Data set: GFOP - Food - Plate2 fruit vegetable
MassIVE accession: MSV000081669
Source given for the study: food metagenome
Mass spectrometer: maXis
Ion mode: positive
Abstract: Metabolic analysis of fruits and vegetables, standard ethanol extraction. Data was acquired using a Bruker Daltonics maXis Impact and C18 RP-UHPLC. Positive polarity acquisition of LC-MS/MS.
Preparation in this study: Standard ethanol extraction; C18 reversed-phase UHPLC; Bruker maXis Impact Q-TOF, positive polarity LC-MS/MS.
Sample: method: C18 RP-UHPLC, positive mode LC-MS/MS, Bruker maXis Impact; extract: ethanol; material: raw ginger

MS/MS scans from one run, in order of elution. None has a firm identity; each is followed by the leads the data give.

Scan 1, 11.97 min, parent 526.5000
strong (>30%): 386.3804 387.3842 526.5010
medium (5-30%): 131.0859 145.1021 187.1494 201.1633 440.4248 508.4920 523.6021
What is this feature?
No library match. No formula scored well. Small ions: 145.1021 C11H13+, 131.0859 C10H11+.

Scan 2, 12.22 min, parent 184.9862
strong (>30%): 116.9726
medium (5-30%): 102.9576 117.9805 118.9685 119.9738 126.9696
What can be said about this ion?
Likely inorganic or metal-containing ion. Confidence 0.80.

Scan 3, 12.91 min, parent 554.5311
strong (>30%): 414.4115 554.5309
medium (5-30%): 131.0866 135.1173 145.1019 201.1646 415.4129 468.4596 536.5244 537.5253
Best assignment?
Tentative composition C38H68NO+. Confidence 0.65.
Fragment ions: 131.0866 C10H11+; 135.1173 C10H15+; 145.1019 C11H13+; 201.1646 C15H21+; 414.4115 C29H52N+; 468.4596 C33H58N+ loss of C5H10O; 554.5309 C38H68NO+ (precursor)

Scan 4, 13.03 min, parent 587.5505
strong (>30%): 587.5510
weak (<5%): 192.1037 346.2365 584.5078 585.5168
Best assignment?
The ion is C36H72N2NaO2+. This ion alone may not settle the call.
